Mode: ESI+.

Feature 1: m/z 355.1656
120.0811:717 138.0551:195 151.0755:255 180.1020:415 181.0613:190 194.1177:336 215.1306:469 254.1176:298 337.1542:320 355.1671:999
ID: Tentatively Asperorydine H, CNc1cccc2c1C(=O)C1C3C(O)=C(C(C)=O)C(=O)N3C(C)(C)C1C2 (C20H22N2O4, [M+H]+). A better scan would help confirm this. Confidence 0.56. RT 8.7 min.
Candidates for C20H22N2O4 [M+H]+, with the chance of each: 0.56 Asperorydine H, CNc1cccc2c1C(=O)C1C3C(O)=C(C(C)=O)C(=O)N3C(C)(C)C1C2; 0.44 not listed
Peak assignments: 120.0811: C8H10N+; 138.0551: C7H8NO2+; 151.0755: C9H11O2+; 180.1020: C10H14NO2+; 181.0613: C8H9N2O3+; 194.1177: C11H16NO2+; 215.1306: C14H17NO+•; 254.1176: C16H16NO2+; 355.1671: C20H23N2O4+ (precursor)

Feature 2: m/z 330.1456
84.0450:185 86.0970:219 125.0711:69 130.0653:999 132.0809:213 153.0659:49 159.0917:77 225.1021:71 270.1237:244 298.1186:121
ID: C17H20N3O4+; most likely C17H19N3O4 as [M+H]+. No structure assigned. Confidence 0.79. RT 8.7 min.
Peak assignments: 84.0450: C4H6NO+; 86.0970: C5H12N+; 125.0711: C6H9N2O+; 130.0653: C9H8N+; 132.0809: C9H10N+; 153.0659: C7H9N2O2+; 159.0917: C10H11N2+; 225.1021: C14H13N2O+; 270.1237: C15H16N3O2+ loss of C2H4O2; 298.1186: C16H16N3O3+ loss of CH4O

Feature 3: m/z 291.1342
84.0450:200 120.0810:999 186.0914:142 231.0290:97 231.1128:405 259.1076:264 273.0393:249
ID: Tentatively COC(=O)CCC1NC(=O)C(Cc2ccccc2)NC1=O or a related isomer (C15H18N2O4, [M+H]+). Confidence 0.66. RT 8.7 min.
Candidates for C15H18N2O4 [M+H]+, with the chance of each: 0.66 COC(=O)CCC1NC(=O)C(Cc2ccccc2)NC1=O; 0.34 not listed
Peak assignments: 84.0450: C4H6NO+; 120.0810: C8H10N+; 186.0914: C12H12NO+; 231.1128: C13H15N2O2+ loss of C2H4O2; 259.1076: C14H15N2O3+ loss of CH4O

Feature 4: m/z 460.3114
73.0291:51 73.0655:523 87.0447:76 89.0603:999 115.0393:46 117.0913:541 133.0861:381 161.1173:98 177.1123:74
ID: Likely PEG-10EO, CCOCCOCCOCCOCCOCCOCCOCCOCCOCCO (C20H42O10, [M+NH4]+). Likely class: Organooxygen compounds. Confidence 0.74. RT 8.7 min.
Candidates for C20H42O10 [M+NH4]+, with the chance of each: 0.74 PEG-10EO, CCOCCOCCOCCOCCOCCOCCOCCOCCOCCO; 0.26 not listed
Peak assignments: 73.0291: C3H5O2+; 73.0655: C4H9O+ from *CCOCC; 87.0447: C4H7O2+; 89.0603: C4H9O2+; 115.0393: C5H7O3+; 117.0913: C6H13O2+ from *CCOCCOCC; 133.0861: C6H13O3+; 161.1173: C8H17O3+ from *CCOCCOCCOCC; 177.1123: C8H17O4+

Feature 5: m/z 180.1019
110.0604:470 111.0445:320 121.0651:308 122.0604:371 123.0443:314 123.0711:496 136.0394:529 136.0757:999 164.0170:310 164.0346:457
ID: C10H14NO2+; most likely C10H13NO2 as [M+H]+. No structure assigned. Confidence 0.83. RT 8.8 min.
Peak assignments: 110.0604: C6H8NO+ loss of C4H6O; 111.0445: C6H7O2+ loss of C4H7N; 121.0651: C8H9O+ loss of C2H5NO; 122.0604: C7H8NO+ loss of C3H6O; 123.0443: C7H7O2+ loss of C3H7N; 136.0394: C7H6NO2+ loss of C3H8; 136.0757: C8H10NO+ loss of C2H4O

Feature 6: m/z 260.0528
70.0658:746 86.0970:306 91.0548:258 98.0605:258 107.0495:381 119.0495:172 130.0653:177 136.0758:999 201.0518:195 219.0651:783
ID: Tentative composition C11H11NNaO5+. This ion alone may not settle the call. Confidence 0.81. RT 8.8 min.
Peak assignments: 70.0658: C4H8N+; 91.0548: C7H7+; 98.0605: C5H8NO+; 107.0495: C7H7O+; 119.0495: C8H7O+; 130.0653: C9H8N+; 136.0758: C8H10NO+; 201.0518: C10H10NaO3+ loss of CHNO2

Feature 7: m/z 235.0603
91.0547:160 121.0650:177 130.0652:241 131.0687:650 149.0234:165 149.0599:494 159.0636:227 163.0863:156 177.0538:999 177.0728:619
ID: Losses from the precursor: C3H2O3 to 149.0599. Fragments with one fitting formula: 149.0234 C8H5O3+, 130.0652 C9H8N+, 121.0650 C8H9O+, 91.0547 C7H7+. Possible markers: 149.0234 (phthalate), 130.0652 (indole methylene), 91.0547 (benzyl or tropylium). RT 8.8 min.

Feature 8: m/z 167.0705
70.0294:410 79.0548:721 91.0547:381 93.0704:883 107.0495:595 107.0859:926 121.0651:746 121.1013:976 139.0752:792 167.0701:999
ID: Losses from the precursor: CO to 139.0752, CH2O2 to 121.0651, C2H4O2 to 107.0495, C2H2O3 to 93.0704. Fragments with one fitting formula: 121.0651 C8H9O+, 107.0859 C8H11+, 107.0495 C7H7O+, 93.0704 C7H9+, 91.0547 C7H7+, 79.0548 C6H7+. Possible markers: 91.0547 (benzyl or tropylium). RT 8.8 min.

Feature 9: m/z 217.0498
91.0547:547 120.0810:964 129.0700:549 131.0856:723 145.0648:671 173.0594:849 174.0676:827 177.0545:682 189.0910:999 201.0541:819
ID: Losses from the precursor: CO2 to 173.0594. Fragments with one fitting formula: 145.0648 C10H9O+, 129.0700 C10H9+, 91.0547 C7H7+. Possible markers: 91.0547 (benzyl or tropylium). RT 8.8 min.

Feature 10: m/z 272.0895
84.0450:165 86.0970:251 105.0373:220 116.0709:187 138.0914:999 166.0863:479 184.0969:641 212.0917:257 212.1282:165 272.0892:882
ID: Fragments with one fitting formula: 138.0914 C8H12NO+, 116.0709 C5H10NO2+, 86.0970 C5H12N+, 84.0450 C4H6NO+. Possible markers: 86.0970 (leucine or isoleucine immonium), 84.0450 (glutamate or glutamine fragment). Tentative formulas, best first: C13H15NNaO4+, score 0.13. RT 8.8 min.

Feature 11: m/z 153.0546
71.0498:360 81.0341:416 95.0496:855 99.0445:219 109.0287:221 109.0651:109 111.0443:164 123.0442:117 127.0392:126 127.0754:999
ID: Ion formula C8H9O3+; adduct and structure open. Confidence 1.00. RT 8.9 min.
Peak assignments: 71.0498: C4H7O+ loss of C4H2O2; 81.0341: C5H5O+ loss of C3H4O2; 95.0496: C6H7O+ loss of C2H2O2; 99.0445: C5H7O2+ loss of C3H2O; 109.0287: C6H5O2+ loss of C2H4O; 109.0651: C7H9O+ loss of CO2; 111.0443: C6H7O2+ loss of C2H2O; 123.0442: C7H7O2+ loss of CH2O; 127.0392: C6H7O3+ loss of C2H2

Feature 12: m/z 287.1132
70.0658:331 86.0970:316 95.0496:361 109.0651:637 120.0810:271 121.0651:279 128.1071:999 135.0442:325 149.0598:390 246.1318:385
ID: Tentative formulas, best first: C14H15N4O3+, score 0.52. Top candidate: [M+H]+ of C14H14N4O3. Assuming C14H15N4O3+: main product ions: 149.0598 C9H9O2+, 135.0442 C8H7O2+, 121.0651 C8H9O+, 120.0810 C8H10N+, 109.0651 C7H9O+, 95.0496 C6H7O+, 70.0658 C4H8N+. RT 8.9 min.

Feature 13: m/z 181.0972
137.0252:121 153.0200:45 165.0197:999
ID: Tentative composition C9H13N2O2+. A better scan would help confirm this. Much of the strong signal is not assigned to this ion. RT 8.9 min.

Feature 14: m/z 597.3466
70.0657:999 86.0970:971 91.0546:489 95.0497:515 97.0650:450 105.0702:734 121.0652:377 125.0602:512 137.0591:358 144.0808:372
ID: Fragments with one fitting formula: 144.0808 C10H10N+, 125.0602 C7H9O2+, 121.0652 C8H9O+, 105.0702 C8H9+, 97.0650 C6H9O+, 95.0497 C6H7O+, 91.0546 C7H7+, 86.0970 C5H12N+, 70.0657 C4H8N+. Possible markers: 91.0546 (benzyl or tropylium), 86.0970 (leucine or isoleucine immonium), 70.0657 (proline immonium). RT 8.9 min.

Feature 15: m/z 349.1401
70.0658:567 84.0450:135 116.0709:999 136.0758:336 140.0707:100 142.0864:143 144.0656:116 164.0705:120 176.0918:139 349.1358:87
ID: C17H21N2O6+; most likely C17H20N2O6 as [M+H]+. No structure assigned. Confidence 0.83. RT 8.9 min.
Peak assignments: 70.0658: C4H8N+; 84.0450: C4H6NO+; 116.0709: C5H10NO2+; 136.0758: C8H10NO+; 140.0707: C7H10NO2+; 142.0864: C7H12NO2+; 144.0656: C6H10NO3+; 164.0705: C9H10NO2+; 176.0918: C7H14NO4+

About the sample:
Organism listed for the study: Streptomyces
MS platform: Q Exactive
Sample: genotype: wild type; extract: methanol
Project: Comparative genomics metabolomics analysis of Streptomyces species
